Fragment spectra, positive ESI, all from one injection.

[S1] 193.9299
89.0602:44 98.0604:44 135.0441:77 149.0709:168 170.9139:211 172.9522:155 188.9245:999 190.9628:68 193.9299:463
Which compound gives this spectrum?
Probably not a sample metabolite as such: iron adduct ion, FeC3H5NO3Cl+. Estimated probability 0.96. Eluted at 0.9 min.

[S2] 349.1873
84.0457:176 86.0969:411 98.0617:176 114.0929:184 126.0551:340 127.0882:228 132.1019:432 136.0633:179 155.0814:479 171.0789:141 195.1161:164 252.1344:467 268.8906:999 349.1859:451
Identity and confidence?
Ion formula probably C17H25N4O4+. This ion alone may not settle the call. Estimated probability 0.84. Eluted at 1.0 min.
Assigned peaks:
  86.0969 = C5H12N+
  126.0551 = C6H8NO2+
  132.1019 = C6H14NO2+
  136.0633 = C7H8N2O+•
  171.0789 = C10H9N3+•
  252.1344 = C12H18N3O3+
  349.1859 = precursor

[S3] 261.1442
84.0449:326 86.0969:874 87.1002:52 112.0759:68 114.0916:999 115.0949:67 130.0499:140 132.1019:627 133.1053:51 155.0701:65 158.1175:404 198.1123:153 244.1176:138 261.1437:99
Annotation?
[M+H]+ of C11H20N2O5; a weak lead is gamma-Glutamylleucine, CC(C)CC(NC(=O)CCC(N)C(=O)O)C(=O)O or something close to it. Estimated probability 0.52. Eluted at 1.1 min.
Possible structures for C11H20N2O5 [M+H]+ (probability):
  gamma-Glutamylleucine, CC(C)CC(NC(=O)CCC(N)C(=O)O)C(=O)O (52%)
  gamma-Glu-Ile, CCC(C)C(NC(=O)CCC(N)C(=O)O)C(=O)O (15%)
  2-[[(4S)-4-amino-4-carboxybutanoyl]amino]hexanoic acid, CCCCC(NC(=O)CCC(N)C(=O)O)C(=O)O (8%)
  none of these (25%)
Assigned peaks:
  84.0449 = C4H6NO+
  86.0969 = C5H12N+
  112.0759 = C6H10NO+
  114.0916 = C6H12NO+
  130.0499 = C5H8NO3+
  132.1019 = C6H14NO2+
  158.1175 = C8H16NO2+
  198.1123 = C10H16NO3+
  244.1176 = C11H18NO5+
  261.1437 = precursor

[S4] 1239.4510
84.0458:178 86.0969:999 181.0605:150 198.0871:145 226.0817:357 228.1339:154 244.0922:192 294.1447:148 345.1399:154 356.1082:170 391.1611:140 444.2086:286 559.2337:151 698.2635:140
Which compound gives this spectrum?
By mass alone: 86.0969 C5H12N+. Often a marker: 86.0969 (leucine or isoleucine immonium); isomers are possible. Eluted at 2.1 min.

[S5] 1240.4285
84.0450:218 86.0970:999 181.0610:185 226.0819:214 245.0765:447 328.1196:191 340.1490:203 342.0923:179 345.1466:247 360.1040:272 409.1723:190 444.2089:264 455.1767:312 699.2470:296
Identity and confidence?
By mass alone: 86.0970 C5H12N+, 84.0450 C4H6NO+. Often a marker: 86.0970 (leucine or isoleucine immonium), 84.0450 (glutamate or glutamine fragment); isomers are possible. Eluted at 2.2 min.

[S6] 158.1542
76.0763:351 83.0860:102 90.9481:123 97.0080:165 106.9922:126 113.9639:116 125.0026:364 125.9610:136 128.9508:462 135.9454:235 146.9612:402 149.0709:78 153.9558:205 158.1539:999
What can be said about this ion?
Likely formula C9H19NO ([M+H]+, ion C9H20NO+). Much of the strong signal is not assigned to this ion. Eluted at 2.3 min.

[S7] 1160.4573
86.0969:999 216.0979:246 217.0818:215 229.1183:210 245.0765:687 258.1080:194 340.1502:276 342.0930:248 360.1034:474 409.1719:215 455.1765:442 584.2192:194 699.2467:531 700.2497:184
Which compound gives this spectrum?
By mass alone: 86.0969 C5H12N+. Often a marker: 86.0969 (leucine or isoleucine immonium); isomers are possible. Eluted at 2.3 min.

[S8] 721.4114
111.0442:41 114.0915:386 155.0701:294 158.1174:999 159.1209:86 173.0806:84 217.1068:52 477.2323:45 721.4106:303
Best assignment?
By mass alone: 114.0915 C6H12NO+. Formula candidates: C34H61N2O14+ (score 0.14, explains 86%). Eluted at 2.5 min.

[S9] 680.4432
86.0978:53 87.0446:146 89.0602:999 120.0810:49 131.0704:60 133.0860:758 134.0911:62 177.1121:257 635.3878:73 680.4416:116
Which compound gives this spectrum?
Likely formula C30H62O15 ([M+NH4]+, ion C30H66NO15+). Estimated probability 0.86. Eluted at 2.7 min.
Possible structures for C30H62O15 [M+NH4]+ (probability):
  CCOCCOCCOCCOCCOCCOCCOCCOCCOCCOCCOCCOCCOCCOCCO (43%)
  OCCOCCOCCOCCOCCOCCOCCCCOCCOCCOCCOCCOCCOCCOCCO (17%)
  none of these (40%)
Assigned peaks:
  87.0446 = C4H7O2+
  89.0602 = C4H9O2+
  131.0704 = C6H11O3+
  133.0860 = C6H13O3+
  177.1121 = C8H17O4+
  635.3878 = C28H59O15+
  680.4416 = precursor

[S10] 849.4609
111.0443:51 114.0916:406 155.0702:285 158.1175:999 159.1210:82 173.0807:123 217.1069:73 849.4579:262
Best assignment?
By mass alone: 114.0916 C6H12NO+, 111.0443 C6H7O2+. Eluted at 3.2 min.

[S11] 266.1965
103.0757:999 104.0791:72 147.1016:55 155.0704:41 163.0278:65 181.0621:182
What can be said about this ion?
By mass alone: 103.0757 C5H11O2+. Formula candidates: C12H28NO5+ (score 0.22, explains 37%). Eluted at 3.4 min.

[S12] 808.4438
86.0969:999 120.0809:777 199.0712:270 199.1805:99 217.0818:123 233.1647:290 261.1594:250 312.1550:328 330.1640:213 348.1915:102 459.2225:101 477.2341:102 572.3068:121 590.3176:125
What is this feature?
Likely formula C38H61N7O12 ([M+H]+, ion C38H62N7O12+). Estimated probability 0.87. Eluted at 3.4 min.
Assigned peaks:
  86.0969 = C5H12N+
  120.0809 = C8H10N+
  199.0712 = C8H11N2O4+
  199.1805 = C11H23N2O+
  217.0818 = C8H13N2O5+
  233.1647 = C14H21N2O+
  261.1594 = C15H21N2O2+
  312.1550 = C14H22N3O5+
  348.1915 = C18H26N3O4+

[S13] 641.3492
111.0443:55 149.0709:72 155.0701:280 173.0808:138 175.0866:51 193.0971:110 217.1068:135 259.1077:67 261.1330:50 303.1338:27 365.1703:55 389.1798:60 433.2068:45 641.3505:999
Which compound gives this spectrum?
Likely formula C28H58O13 ([M+K]+, ion C28H58KO13+). Likely class: Organooxygen compounds. This ion alone may not settle the call. Estimated probability 0.80. Eluted at 3.8 min.
Assigned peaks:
  111.0443 = C6H7O2+
  173.0808 = C8H13O4+
  217.1068 = C10H17O5+
  261.1330 = C12H21O6+
  641.3505 = precursor

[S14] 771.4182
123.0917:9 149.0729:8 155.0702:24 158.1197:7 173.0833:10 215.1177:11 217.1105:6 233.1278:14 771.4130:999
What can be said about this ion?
Ion formula probably C34H68KO16+. This ion alone may not settle the call. Eluted at 4.1 min.

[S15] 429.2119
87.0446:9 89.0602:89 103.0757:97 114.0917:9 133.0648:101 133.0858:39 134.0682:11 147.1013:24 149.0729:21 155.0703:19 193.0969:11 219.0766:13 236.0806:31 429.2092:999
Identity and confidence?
Likely formula C19H34O9 ([M+Na]+, ion C19H34NaO9+). This ion alone may not settle the call. Estimated probability 0.73. Eluted at 4.4 min.
Assigned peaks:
  87.0446 = C4H7O2+
  89.0602 = C4H9O2+
  103.0757 = C5H11O2+
  133.0648 = C9H9O+
  133.0858 = C6H13O3+
  147.1013 = C7H15O3+
  429.2092 = precursor

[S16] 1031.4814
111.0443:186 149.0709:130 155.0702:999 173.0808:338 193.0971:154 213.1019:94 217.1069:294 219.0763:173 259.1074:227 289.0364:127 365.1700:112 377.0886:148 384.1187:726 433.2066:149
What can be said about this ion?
By mass alone: 111.0443 C6H7O2+. Eluted at 4.9 min.

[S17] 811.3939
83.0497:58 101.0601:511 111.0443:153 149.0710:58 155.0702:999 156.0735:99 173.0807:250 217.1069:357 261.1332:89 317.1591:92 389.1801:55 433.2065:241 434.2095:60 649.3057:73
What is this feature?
By mass alone: 111.0443 C6H7O2+, 101.0601 C5H9O2+, 83.0497 C5H7O+. Eluted at 5.1 min.

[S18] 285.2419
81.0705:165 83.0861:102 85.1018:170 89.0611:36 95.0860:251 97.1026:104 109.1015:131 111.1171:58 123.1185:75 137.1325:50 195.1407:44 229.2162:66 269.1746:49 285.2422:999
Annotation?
Tentatively the lipid MG 14:0 (C17H34O4, [M+H-H2O]+). Estimated probability 0.67. Eluted at 5.4 min.
Assigned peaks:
  81.0705 = C6H9+
  83.0861 = C6H11+
  85.1018 = C6H13+
  95.0860 = C7H11+
  109.1015 = C8H13+
  111.1171 = C8H15+
  137.1325 = C10H17+
  229.2162 = C14H29O2+
  285.2422 = precursor

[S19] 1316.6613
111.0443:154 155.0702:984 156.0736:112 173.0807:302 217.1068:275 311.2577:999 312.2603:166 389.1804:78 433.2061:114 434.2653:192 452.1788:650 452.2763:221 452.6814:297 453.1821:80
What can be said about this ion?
By mass alone: 111.0443 C6H7O2+. Eluted at 5.6 min.

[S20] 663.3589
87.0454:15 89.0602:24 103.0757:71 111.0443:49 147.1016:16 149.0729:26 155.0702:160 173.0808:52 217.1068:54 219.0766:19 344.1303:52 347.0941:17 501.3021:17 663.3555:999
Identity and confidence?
By mass alone: 111.0443 C6H7O2+, 103.0757 C5H11O2+, 89.0602 C4H9O2+. Eluted at 5.7 min.

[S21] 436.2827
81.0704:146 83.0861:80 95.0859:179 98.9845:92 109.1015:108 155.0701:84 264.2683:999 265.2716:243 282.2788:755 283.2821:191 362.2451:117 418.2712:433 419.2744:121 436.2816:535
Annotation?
Tentatively the lipid LPE O-16:2 (C21H42NO6P, [M+H]+). Estimated probability 0.67. Eluted at 5.7 min.
Assigned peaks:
  81.0704 = C6H9+
  83.0861 = C6H11+
  95.0859 = C7H11+
  98.9845 = H4O4P+
  109.1015 = C8H13+
  264.2683 = C18H34N+
  282.2788 = C18H36NO+
  362.2451 = C18H37NO4P+
  418.2712 = C21H41NO5P+
  436.2816 = precursor

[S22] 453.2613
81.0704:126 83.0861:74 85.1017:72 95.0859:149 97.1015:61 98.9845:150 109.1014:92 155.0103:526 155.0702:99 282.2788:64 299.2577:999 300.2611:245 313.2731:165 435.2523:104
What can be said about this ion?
Tentatively the lipid LPG 15:0 (C21H43O9P, [M+H-H2O]+). Estimated probability 0.68. Eluted at 5.8 min.
Assigned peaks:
  81.0704 = C6H9+
  83.0861 = C6H11+
  85.1017 = C6H13+
  95.0859 = C7H11+
  97.1015 = C7H13+
  98.9845 = H4O4P+
  109.1014 = C8H13+
  155.0103 = C3H8O5P+
  299.2577 = C18H35O3+
  313.2731 = C19H37O3+
  435.2523 = C21H40O7P+

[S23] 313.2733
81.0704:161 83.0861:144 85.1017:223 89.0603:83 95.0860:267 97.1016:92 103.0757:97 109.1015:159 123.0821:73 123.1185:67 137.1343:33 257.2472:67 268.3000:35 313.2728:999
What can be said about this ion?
Likely the lipid MG 16:0 (C19H38O4, [M+H-H2O]+). Estimated probability 0.84. Eluted at 6.2 min.
Assigned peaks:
  81.0704 = C6H9+
  83.0861 = C6H11+
  85.1017 = C6H13+
  95.0860 = C7H11+
  97.1016 = C7H13+
  103.0757 = C5H11O2+
  109.1015 = C8H13+
  257.2472 = C16H33O2+
  313.2728 = precursor

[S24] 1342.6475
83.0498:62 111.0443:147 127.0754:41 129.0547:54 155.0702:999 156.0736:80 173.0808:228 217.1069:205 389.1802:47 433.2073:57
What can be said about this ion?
By mass alone: 111.0443 C6H7O2+, 83.0498 C5H7O+. Eluted at 6.3 min.

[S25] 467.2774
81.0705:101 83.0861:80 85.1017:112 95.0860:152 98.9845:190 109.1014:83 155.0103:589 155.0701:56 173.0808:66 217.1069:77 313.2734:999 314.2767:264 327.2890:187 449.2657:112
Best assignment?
Ion formula probably C22H44O8P+. Estimated probability 0.86. Eluted at 6.3 min.
Assigned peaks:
  81.0705 = C6H9+
  83.0861 = C6H11+
  85.1017 = C6H13+
  95.0860 = C7H11+
  98.9845 = H4O4P+
  109.1014 = C8H13+
  155.0103 = C3H8O5P+
  173.0808 = C8H13O4+
  217.1069 = C10H17O5+
  313.2734 = C19H37O3+
  327.2890 = C20H39O3+
  449.2657 = C22H42O7P+

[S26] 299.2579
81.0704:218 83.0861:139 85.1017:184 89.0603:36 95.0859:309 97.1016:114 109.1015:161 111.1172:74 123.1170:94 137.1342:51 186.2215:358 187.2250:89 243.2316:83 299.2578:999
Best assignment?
The ion is C18H35O3+. Estimated probability 1.00. Eluted at 6.6 min.
Assigned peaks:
  81.0704 = C6H9+
  83.0861 = C6H11+
  85.1017 = C6H13+
  95.0859 = C7H11+
  97.1016 = C7H13+
  109.1015 = C8H13+
  111.1172 = C8H15+
  123.1170 = C9H15+
  243.2316 = C15H31O2+
  299.2578 = precursor

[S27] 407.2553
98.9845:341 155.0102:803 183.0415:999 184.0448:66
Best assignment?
Formula candidates: C20H40O6P+ (score 0.74, explains 93%); C25H36NaO3+ (score 0.10, explains 86%). Top candidate: [M+H]+ of C20H39O6P. Under C20H40O6P+: main product ions: 183.0415 C5H12O5P+, 155.0102 C3H8O5P+, 98.9845 H4O4P+. Eluted at 6.8 min.

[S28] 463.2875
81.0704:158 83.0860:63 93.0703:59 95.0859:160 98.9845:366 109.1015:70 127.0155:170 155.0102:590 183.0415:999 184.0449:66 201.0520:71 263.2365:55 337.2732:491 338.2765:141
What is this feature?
By mass alone: 109.1015 C8H13+, 95.0859 C7H11+, 93.0703 C7H9+, 83.0860 C6H11+, 81.0704 C6H9+. Formula candidates: C21H44NaO9+ (score 0.12, explains 91%). Eluted at 6.8 min.

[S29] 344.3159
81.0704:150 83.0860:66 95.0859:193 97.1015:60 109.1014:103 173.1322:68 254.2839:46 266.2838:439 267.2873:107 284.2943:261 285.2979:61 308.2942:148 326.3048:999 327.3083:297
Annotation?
Likely the lipid Cer 20:0;O2 (C20H41NO3, [M+H]+). Estimated probability 0.89. Eluted at 6.9 min.
Assigned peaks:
  81.0704 = C6H9+
  83.0860 = C6H11+
  95.0859 = C7H11+
  97.1015 = C7H13+
  109.1014 = C8H13+
  173.1322 = C13H17+
  254.2839 = C17H36N+
  266.2838 = C18H36N+
  284.2943 = C18H38NO+
  308.2942 = C20H38NO+
  326.3048 = C20H40NO2+

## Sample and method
Source: Homo sapiens
MS platform: Q Exactive
Preparation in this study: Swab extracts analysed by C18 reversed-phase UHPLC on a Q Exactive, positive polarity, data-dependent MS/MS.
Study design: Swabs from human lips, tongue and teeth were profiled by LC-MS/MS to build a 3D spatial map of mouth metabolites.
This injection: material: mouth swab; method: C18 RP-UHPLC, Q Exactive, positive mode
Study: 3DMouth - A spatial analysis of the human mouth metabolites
